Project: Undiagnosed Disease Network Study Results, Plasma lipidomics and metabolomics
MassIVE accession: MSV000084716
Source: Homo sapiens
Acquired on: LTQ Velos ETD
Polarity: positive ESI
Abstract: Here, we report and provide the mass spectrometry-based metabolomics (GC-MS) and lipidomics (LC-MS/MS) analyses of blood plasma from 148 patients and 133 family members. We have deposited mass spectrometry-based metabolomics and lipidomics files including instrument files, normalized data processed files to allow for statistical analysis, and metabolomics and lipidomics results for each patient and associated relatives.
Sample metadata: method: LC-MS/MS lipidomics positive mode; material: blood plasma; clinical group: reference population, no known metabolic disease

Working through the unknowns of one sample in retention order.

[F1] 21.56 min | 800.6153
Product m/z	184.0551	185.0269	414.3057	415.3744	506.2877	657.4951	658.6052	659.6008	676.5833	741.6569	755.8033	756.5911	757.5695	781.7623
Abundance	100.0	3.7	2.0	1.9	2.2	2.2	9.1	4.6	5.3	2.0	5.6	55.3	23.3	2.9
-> Best ion formula, uncertain: C45H87NO8P+. Much of the strong signal is not assigned to this ion.

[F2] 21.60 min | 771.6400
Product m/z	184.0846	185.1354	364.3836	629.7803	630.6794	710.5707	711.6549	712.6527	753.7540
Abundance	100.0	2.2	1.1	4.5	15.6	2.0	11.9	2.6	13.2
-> Likely the lipid SM 39:2;O2 (C44H87N2O6P, [M+H]+). A better scan would help confirm this. Confidence 0.72.
Peak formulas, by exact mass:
- m/z 184.0846 C8H12N2O3+•

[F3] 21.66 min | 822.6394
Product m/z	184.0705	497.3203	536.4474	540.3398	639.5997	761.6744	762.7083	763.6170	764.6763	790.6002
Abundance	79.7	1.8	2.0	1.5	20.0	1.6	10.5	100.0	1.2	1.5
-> Best ion formula, uncertain: C48H89NO7P+. A better scan would help confirm this.

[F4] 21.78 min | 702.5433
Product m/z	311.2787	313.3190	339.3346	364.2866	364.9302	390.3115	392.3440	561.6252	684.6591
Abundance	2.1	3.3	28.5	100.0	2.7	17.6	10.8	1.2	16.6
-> Best ion formula, uncertain: C39H77NO7P+. A better scan would help confirm this.

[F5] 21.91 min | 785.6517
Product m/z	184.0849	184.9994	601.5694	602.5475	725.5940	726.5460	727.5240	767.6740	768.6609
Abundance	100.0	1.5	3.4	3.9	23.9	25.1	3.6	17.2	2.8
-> Likely the lipid SM 40:2;O2 (C45H89N2O6P, [M+H]+). A better scan would help confirm this. Confidence 0.76.
Peak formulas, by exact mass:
- m/z 725.5940 C42H82N2O5P+ (C3H8O lost)
- m/z 184.0849 C8H12N2O3+•

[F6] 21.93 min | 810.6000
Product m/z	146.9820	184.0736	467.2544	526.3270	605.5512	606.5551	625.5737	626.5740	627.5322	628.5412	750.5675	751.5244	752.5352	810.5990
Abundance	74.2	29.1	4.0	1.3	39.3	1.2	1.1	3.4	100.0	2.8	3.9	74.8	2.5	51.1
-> Best ion formula, uncertain: C44H86NNaO8P+. A better scan would help confirm this. Confidence 0.89.
Peak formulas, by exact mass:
- m/z 810.5990 precursor
- m/z 751.5244 C41H77NaO8P+ (C3H9N lost)
- m/z 605.5512 C39H73O4+
- m/z 146.9820 C2H5NaO4P+

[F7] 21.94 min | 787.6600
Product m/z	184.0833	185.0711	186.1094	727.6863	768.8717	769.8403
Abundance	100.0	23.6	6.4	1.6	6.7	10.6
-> Best ion formula, uncertain: C45H90N2O6P+. The selected precursor is its M+2 isotope peak.

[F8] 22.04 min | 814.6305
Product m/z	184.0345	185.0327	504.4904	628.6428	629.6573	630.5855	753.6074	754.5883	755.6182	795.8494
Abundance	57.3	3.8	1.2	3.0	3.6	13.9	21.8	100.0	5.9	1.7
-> Best ion formula, uncertain: C46H89NO8P+. A better scan would help confirm this. Confidence 0.70.
Peak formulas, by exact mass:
- m/z 754.5883 C44H83O7P+•
